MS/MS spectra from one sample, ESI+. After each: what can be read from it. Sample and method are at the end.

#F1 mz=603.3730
161.1287:9[C7H17N2O2+] 201.1237:80[C9H17N2O3+] 243.1344:100 244.1381:6 361.2452:38[C16H33N4O5+] 362.2479:5 401.2397:6[C18H33N4O6+] 443.2501:6[C20H35N4O7+]
Interpretation: Likely CC(=O)NCCCCCN(O)C(=O)CCC(=O)NCCCCCN(O)C(=O)CCC(=O)NCCCCCN(O)C(C)=O or a close isomer (C27H50N6O9, [M+H]+). Retention time: 172 s.
Structure candidates for C27H50N6O9 [M+H]+, most likely first: 0.19 CC(=O)NCCCCCN(O)C(=O)CCC(=O)NCCCCCN(O)C(=O)CCC(=O)NCCCCCN(O)C(C)=O | 0.81 something else

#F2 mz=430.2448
123.1170:17[C9H15+] 159.0655:7[C7H11O4+] 176.0921:5[C7H14NO4+] 216.1235:100[C10H18NO4+] 217.1270:7 242.1391:4[C12H20NO4+] 430.2444:26[C21H36NO8+ (precursor)]
Interpretation: Likely COC(=O)CCC(=O)OCCN1C(C)(C)CC(OC(=O)CCC(=O)OC)CC1(C)C (C21H35NO8, [M+H]+). Retention time: 179 s.
Structure candidates for C21H35NO8 [M+H]+, most likely first: 0.78 COC(=O)CCC(=O)OCCN1C(C)(C)CC(OC(=O)CCC(=O)OC)CC1(C)C | 0.22 something else

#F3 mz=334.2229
101.0599:42[C5H9O2+] 109.0649:24[C7H9O+] 109.1013:12[C8H13+] 111.0442:12[C6H7O2+] 111.0806:31[C7H11O+] 113.0599:100[C6H9O2+] 115.0755:52[C6H11O2+] 117.9530:6 123.0805:43[C8H11O+] 125.0598:9[C7H9O2+] 129.0914:5[C7H13O2+] 131.0704:19[C6H11O3+] 137.0964:15[C9H13O+] 139.0754:14[C8H11O2+] 141.0909:10[C8H13O2+] 157.0863:7[C8H13O3+] 161.0963:8[C11H13O+] 169.0861:20[C9H13O3+] 171.1024:8[C9H15O3+] 215.2280:6 255.1334:5 293.1365:23 315.1515:10 315.1658:13 315.1814:11 315.1973:9
Interpretation: Likely formula C16H28O6 ([M+NH4]+, ion C16H32NO6+). Retention time: 246 s.

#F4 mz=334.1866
101.0599:65[C5H9O2+] 107.0859:6[C8H11+] 109.0650:39[C7H9O+] 109.1012:10[C8H13+] 111.0443:23[C6H7O2+] 111.0806:40[C7H11O+] 113.0599:100[C6H9O2+] 115.0756:49[C6H11O2+] 119.0857:5[C9H11+] 121.0649:12[C8H9O+] 123.0806:36[C8H11O+] 125.0599:16[C7H9O2+] 127.0755:8[C7H11O2+] 131.0704:45[C6H11O3+] 137.0963:22[C9H13O+] 139.0754:12[C8H11O2+] 141.0911:14[C8H13O2+] 147.0805:6[C10H11O+] 149.0601:38[C9H9O2+] 155.1069:11[C9H15O2+] 157.0862:6[C8H13O3+] 165.0913:11[C10H13O2+] 169.0861:47[C9H13O3+] 171.1020:16[C9H15O3+] 179.1066:8[C11H15O2+] 187.0968:6[C9H15O4+] 293.1364:13 334.1876:8[C15H28NO7+ (precursor)]
Interpretation: Likely formula C15H24O7 ([M+NH4]+, ion C15H28NO7+). Retention time: 261 s.

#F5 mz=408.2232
101.0599:79[C5H9O2+] 107.0856:9[C8H11+] 109.0651:50[C7H9O+] 109.1014:14[C8H13+] 111.0442:24[C6H7O2+] 111.0806:32[C7H11O+] 113.0599:100[C6H9O2+] 113.0962:8[C7H13O+] 115.0756:70[C6H11O2+] 119.0856:9[C9H11+] 121.1014:15[C9H13+] 123.0806:47[C8H11O+] 125.0599:20[C7H9O2+] 127.0755:19[C7H11O2+] 131.0705:56[C6H11O3+] 137.0963:16[C9H13O+] 139.0756:12[C8H11O2+] 139.1123:7[C9H15O+] 141.0912:16[C8H13O2+] 145.0498:12[C6H9O4+] 149.0602:6[C9H9O2+] 155.1067:8[C9H15O2+] 169.0863:31[C9H13O3+] 171.1022:8[C9H15O3+] 179.1071:8[C11H15O2+] 315.2281:7 315.2425:6 315.2565:7
Interpretation: Likely formula C18H30O9 ([M+NH4]+, ion C18H34NO9+). Retention time: 278 s.

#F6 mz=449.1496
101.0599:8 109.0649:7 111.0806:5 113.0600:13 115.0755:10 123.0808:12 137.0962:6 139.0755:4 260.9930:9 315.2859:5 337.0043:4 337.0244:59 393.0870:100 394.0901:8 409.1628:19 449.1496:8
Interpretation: Mass differences fit C4H8 to 393.0870. Small ions: 137.0962 C9H13O+, 123.0808 C8H11O+, 115.0755 C6H11O2+, 113.0600 C6H9O2+, 111.0806 C7H11O+, 109.0649 C7H9O+, 101.0599 C5H9O2+. Ranked ion formulas (unconfirmed): C28H21N2O4+ (score 0.10, explains 71%); C20H25N4O6S+ (score 0.08, explains 76%). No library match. Retention time: 349 s.

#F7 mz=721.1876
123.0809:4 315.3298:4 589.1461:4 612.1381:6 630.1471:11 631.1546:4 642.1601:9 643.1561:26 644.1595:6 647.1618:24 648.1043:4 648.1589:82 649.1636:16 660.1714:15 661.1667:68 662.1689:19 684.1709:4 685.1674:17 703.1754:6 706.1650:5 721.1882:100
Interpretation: Mass differences fit 2 H2O to 685.1674, C2H4O2 to 661.1667. Ranked ion formulas (unconfirmed): C35H33N2O15+ (score 0.72, explains 86%). If right, neutral C35H32N2O15, [M+H]+. If C35H33N2O15+: peaks explained: 703.1754 C35H31N2O14+, 685.1674 C35H29N2O13+, 661.1667 C33H29N2O13+, 660.1714 C34H30NO13+, 643.1561 C33H27N2O12+, 642.1601 C34H28NO12+, 631.1546 C32H27N2O12+, 630.1471 C29H28NO15+, 589.1461 C30H25N2O11+, 123.0809 C8H11O+. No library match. Retention time: 358 s.

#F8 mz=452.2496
101.0599:34[C5H9O2+] 105.0699:12[C8H9+] 107.0859:8[C8H11+] 109.0648:27[C7H9O+] 111.0805:29[C7H11O+] 113.0599:100[C6H9O2+] 114.0676:13 115.0755:42[C6H11O2+] 121.1012:11[C9H13+] 123.0417:9 123.0806:69[C8H11O+] 124.0839:8 125.0598:16[C7H9O2+] 128.0707:14 131.0703:28[C6H11O3+] 131.8285:8 137.0964:13[C9H13O+] 141.0910:30[C8H13O2+] 142.0990:15 151.1120:9[C10H15O+] 157.0862:12[C8H13O3+] 169.0864:8[C9H13O3+] 209.0785:15 315.3529:13 315.3673:11 349.2339:9 410.1796:57 411.1820:15
Interpretation: Best ion formula, uncertain: C20H38NO10+. Retention time: 385 s.

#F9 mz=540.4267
123.1170:21[C9H15+] 283.2636:12[C18H35O2+] 340.3217:100[C21H42NO2+] 341.3251:11 540.4266:35[C31H58NO6+ (precursor)]
Interpretation: Likely formula C31H57NO6 ([M+H]+, ion C31H58NO6+). Class: Fatty Acyls. Retention time: 454 s.
Structure candidates for C31H57NO6 [M+H]+, most likely first: 0.23 CCCCCCCCCCCCCCCC(=O)OCCN1C(C)(C)CC(OC(=O)CCC(=O)O)CC1(C)C (in silico) | 0.77 something else

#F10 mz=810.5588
121.0651:10[C8H9O+] 123.0806:12[C8H11O+] 128.0709:6 130.0865:5 131.0705:19[C6H11O3+] 133.0862:100[C6H13O3+] 147.0806:12[C10H11O+] 149.0964:7[C10H13O+] 165.0914:16[C10H13O2+] 173.0966:4[C12H13O+] 175.0969:10[C8H15O4+] 177.1125:22[C8H17O4+] 191.1070:5[C12H15O2+] 193.1227:7[C12H17O2+] 221.1389:4[C10H21O5+] 247.2063:34[C17H27O+] 273.2218:8[C19H29O+] 289.2531:7[C20H33O+] 291.2324:59[C19H31O2+] 292.2356:7 551.5052:10[C35H67O4+]
Interpretation: Tentatively CCCCCCCCCc1ccc(OCCOCCOCCOCCOCCOCCOCCOCCOCCOCCOCCOCCOCCO)cc1 or a related isomer (C41H76O14, [M+NH4]+). Class: Phenol ethers. Retention time: 457 s.
Structure candidates for C41H76O14 [M+NH4]+, most likely first: 0.38 CCCCCCCCCc1ccc(OCCOCCOCCOCCOCCOCCOCCOCCOCCOCCOCCOCCOCCO)cc1 | 0.06 CCC(C)CCC(CC)c1ccc(OCCOCCOCCOCCOCCOCCOCCOCCOCCOCCOCCOCCOCCO)cc1 | 0.05 CCCCCCC(C)(C)c1ccc(OCCOCCOCCOCCOCCOCCOCCOCCOCCOCCOCCOCCOCCO)cc1 | 0.04 CCCCCC(C)(CC)c1ccc(OCCOCCOCCOCCOCCOCCOCCOCCOCCOCCOCCOCCOCCO)cc1 | 0.47 something else

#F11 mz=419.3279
101.0600:12[C5H9O2+] 107.0856:5[C8H11+] 109.0649:10[C7H9O+] 109.1013:8[C8H13+] 111.0806:9[C7H11O+] 112.0757:21[C6H10NO+] 113.0597:9[C6H9O2+] 115.0755:6[C6H11O2+] 121.1013:5[C9H13+] 123.0805:18[C8H11O+] 123.0919:54[C7H11N2+] 124.0760:21[C7H10NO+] 127.0867:8[C6H11N2O+] 137.0964:4[C9H13O+] 141.1025:54[C7H13N2O+] 149.0236:22[C8H5O3+] 157.0862:4[C8H13O3+] 169.0860:7[C9H13O3+] 170.0814:18[C8H12NO3+] 308.2586:12[C19H34NO2+] 331.3114:37[C22H39N2+ (C3H4O3 lost)] 332.3153:5 349.3221:100[C22H41N2O+ (C3H2O2 lost)] 350.3252:14 360.2907:34[C23H38NO2+ (C2H5NO lost)] 379.1725:6
Interpretation: Best ion formula, uncertain: C25H43N2O3+. Retention time: 457 s.

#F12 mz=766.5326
121.0650:8[C8H9O+] 123.0805:7[C8H11O+] 130.0865:5 131.0705:16[C6H11O3+] 133.0861:100[C6H13O3+] 147.0807:11[C10H11O+] 149.0962:6[C10H13O+] 165.0912:12[C10H13O2+] 175.0968:7[C8H15O4+] 177.1125:19[C8H17O4+] 191.1068:6[C12H15O2+] 193.1223:4[C12H17O2+] 247.2060:31[C17H27O+] 273.2219:7[C19H29O+] 289.2531:7[C20H33O+] 291.2323:56[C19H31O2+] 292.2352:5
Interpretation: Tentatively CCCCCCCCCc1ccc(OCCOCCOCCOCCOCCOCCOCCOCCOCCOCCOCCOCCO)cc1 or a related isomer (C39H72O13, [M+NH4]+). Retention time: 458 s.
Structure candidates for C39H72O13 [M+NH4]+, most likely first: 0.36 CCCCCCCCCc1ccc(OCCOCCOCCOCCOCCOCCOCCOCCOCCOCCOCCOCCO)cc1 | 0.04 CCC(C)CCC(CC)c1ccc(OCCOCCOCCOCCOCCOCCOCCOCCOCCOCCOCCOCCO)cc1 | 0.03 CCCCCCC(C)(C)c1ccc(OCCOCCOCCOCCOCCOCCOCCOCCOCCOCCOCCOCCO)cc1 | 0.57 something else

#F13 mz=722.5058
121.0650:11[C8H9O+] 123.0807:7[C8H11O+] 131.0706:16[C6H11O3+] 133.0862:100[C6H13O3+] 147.0806:9[C10H11O+] 149.0965:7[C10H13O+] 165.0913:17[C10H13O2+] 175.0969:7[C8H15O4+] 177.1125:25[C8H17O4+] 193.1225:5[C12H17O2+] 209.1179:6[C12H17O3+] 247.2063:39[C17H27O+] 273.2217:8[C19H29O+] 289.2535:6[C20H33O+] 291.2325:61[C19H31O2+] 292.2355:7 335.2587:5[C21H35O3+] 567.4991:10[C35H67O5+]
Interpretation: Tentatively CCCCCCCCCc1ccc(OCCOCCOCCOCCOCCOCCOCCOCCOCCOCCOCCO)cc1 or a related isomer (C37H68O12, [M+NH4]+). Class: Phenol ethers. Retention time: 459 s.
Structure candidates for C37H68O12 [M+NH4]+, most likely first: 0.39 CCCCCCCCCc1ccc(OCCOCCOCCOCCOCCOCCOCCOCCOCCOCCOCCO)cc1 | 0.05 CCCCCCC(C)(C)c1ccc(OCCOCCOCCOCCOCCOCCOCCOCCOCCOCCOCCO)cc1 | 0.05 CCC(C)CCC(CC)c1ccc(OCCOCCOCCOCCOCCOCCOCCOCCOCCOCCOCCO)cc1 | 0.04 CCCCCC(C)(CC)c1ccc(OCCOCCOCCOCCOCCOCCOCCOCCOCCOCCOCCO)cc1 | 0.47 something else

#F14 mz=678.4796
113.0599:4[C6H9O2+] 121.0651:12[C8H9O+] 123.0419:5 123.0807:9[C8H11O+] 131.0706:16[C6H11O3+] 133.0862:100[C6H13O3+] 147.0805:10[C10H11O+] 149.0964:6[C10H13O+] 163.1122:6[C11H15O+] 165.0914:20[C10H13O2+] 175.0970:5[C8H15O4+] 177.1125:25[C8H17O4+] 191.1071:6[C12H15O2+] 209.1176:7[C12H17O3+] 211.1332:5[C12H19O3+] 247.2061:33[C17H27O+] 289.2531:7[C20H33O+] 291.2324:60[C19H31O2+] 292.2357:6 335.2588:5[C21H35O3+] 537.4896:9[C34H65O4+]
Interpretation: Tentatively CCCCCCCCCc1ccc(OCCOCCOCCOCCOCCOCCOCCOCCOCCOCCO)cc1 or a related isomer (C35H64O11, [M+NH4]+). Class: Phenol ethers. Retention time: 459 s.
Structure candidates for C35H64O11 [M+NH4]+, most likely first: 0.20 CCCCCCCCCc1ccc(OCCOCCOCCOCCOCCOCCOCCOCCOCCOCCO)cc1 | 0.03 CCCCCC(C)(CC)c1ccc(OCCOCCOCCOCCOCCOCCOCCOCCOCCOCCO)cc1 | 0.77 something else

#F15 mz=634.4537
121.0651:16[C8H9O+] 123.0806:9[C8H11O+] 131.0705:8[C6H11O3+] 133.0862:100[C6H13O3+] 134.0894:4 147.0807:9[C10H11O+] 149.0963:4[C10H13O+] 165.0914:23[C10H13O2+] 175.0969:5[C8H15O4+] 177.1125:22[C8H17O4+] 191.1069:5[C12H15O2+] 209.1177:9[C12H17O3+] 211.1330:4[C12H19O3+] 221.1387:4[C10H21O5+] 247.2062:30[C17H27O+] 273.2218:7[C19H29O+] 291.2324:63[C19H31O2+] 292.2357:9 335.2587:5[C21H35O3+]
Interpretation: Tentatively Nonoxynol-9, CCCCCCCCCc1ccc(OCCOCCOCCOCCOCCOCCOCCOCCOCCO)cc1 (C33H60O10, [M+NH4]+). Retention time: 459 s.
Structure candidates for C33H60O10 [M+NH4]+, most likely first: 0.64 Nonoxynol-9, CCCCCCCCCc1ccc(OCCOCCOCCOCCOCCOCCOCCOCCOCCO)cc1 | 0.06 CCC(C)CC(C)(CC)c1ccc(OCCOCCOCCOCCOCCOCCOCCOCCOCCO)cc1 | 0.05 CCC(C)CCC(CC)c1ccc(OCCOCCOCCOCCOCCOCCOCCOCCOCCO)cc1 | 0.04 CCCCCCC(C)(C)c1ccc(OCCOCCOCCOCCOCCOCCOCCOCCOCCO)cc1 | 0.21 something else

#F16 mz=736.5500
109.1014:4[C8H13+] 111.1171:4[C8H15+] 341.3057:10[C21H41O3+] 581.5152:100[C36H69O5+] 582.5188:24 594.5550:4
Interpretation: Best ion formula, uncertain: C39H79NO9P+. Class: Glycerophospholipids. Retention time: 461 s.

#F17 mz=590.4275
121.0650:20[C8H9O+] 123.0807:5[C8H11O+] 131.0706:8[C6H11O3+] 133.0862:100 147.0808:10[C10H11O+] 165.0914:32[C10H13O2+] 177.1125:26 191.1069:7[C12H15O2+] 209.1177:14[C12H17O3+] 221.1388:4 247.2062:33[C17H27O+] 273.2219:6[C19H29O+] 291.2324:69[C19H31O2+] 292.2357:7 335.2587:7 447.2601:7[C22H39O9+]
Interpretation: Tentatively CCCCCCCCCc1ccc(OCCOCCOCCOCCOCCOCCOCCOCCO)cc1 or a related isomer (C31H56O9, [M+NH4]+). Retention time: 461 s.
Structure candidates for C31H56O9 [M+NH4]+, most likely first: 0.32 CCCCCCCCCc1ccc(OCCOCCOCCOCCOCCOCCOCCOCCO)cc1 | 0.06 CCCCCCC(C)(C)c1ccc(OCCOCCOCCOCCOCCOCCOCCOCCO)cc1 | 0.04 CCC(C)CCC(CC)c1ccc(OCCOCCOCCOCCOCCOCCOCCOCCO)cc1 | 0.04 CCCCC(CCCC)c1ccc(OCCOCCOCCOCCOCCOCCOCCOCCO)cc1 | 0.03 CCCCCC(C)(CC)c1ccc(OCCOCCOCCOCCOCCOCCOCCOCCO)cc1 | 0.51 something else

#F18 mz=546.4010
121.0650:24[C8H9O+] 123.0807:8[C8H11O+] 131.0708:5[C6H11O3+] 133.0862:100 147.0807:10[C10H11O+] 165.0914:44[C10H13O2+] 177.1125:21 191.1068:5[C12H15O2+] 209.1177:21[C12H17O3+] 247.2061:29[C17H27O+] 291.2323:61[C19H31O2+] 292.2358:7 315.1798:4[C16H27O6+] 335.2592:6 359.2068:4[C18H31O7+] 403.2334:14[C20H35O8+] 529.3739:6[C29H53O8+ (NH3 lost)]
Interpretation: Tentatively CCCCCCCCCc1ccc(OCCOCCOCCOCCOCCOCCOCCO)cc1 or a related isomer (C29H52O8, [M+NH4]+). Retention time: 462 s.
Structure candidates for C29H52O8 [M+NH4]+, most likely first: 0.21 CCCCCCCCCc1ccc(OCCOCCOCCOCCOCCOCCOCCO)cc1 | 0.17 CCCCCCC(C)(C)c1ccc(OCCOCCOCCOCCOCCOCCOCCO)cc1 | 0.62 something else

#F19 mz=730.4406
100.0759:8[C5H10NO+] 113.0598:4[C6H9O2+] 123.0419:9 123.0806:6[C8H11O+] 128.0708:16[C6H10NO2+] 129.1025:98[C6H13N2O+] 137.0576:5 155.0819:21[C7H11N2O2+] 195.0996:4 223.2060:16[C15H27O+] 333.2913:19[C21H37N2O+] 334.1413:5 351.3015:75[C21H39N2O2+] 352.1515:11 352.3039:8 362.1360:11 380.1215:4 380.1460:100[C17H22N3O7+] 381.1497:9 602.3433:4[C32H48N3O8+] 730.4341:13[C38H60N5O9+ (precursor)]
Interpretation: Likely formula C38H59N5O9 ([M+H]+, ion C38H60N5O9+). Retention time: 462 s.

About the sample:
Species: Streptomyces sp.
MS platform: Q Exactive
Sample metadata: method: C18 reversed phase, positive mode DDA, Q Exactive; material: culture extract; medium: ISP-2 agar; time: 14 days; extract: methanol
Study: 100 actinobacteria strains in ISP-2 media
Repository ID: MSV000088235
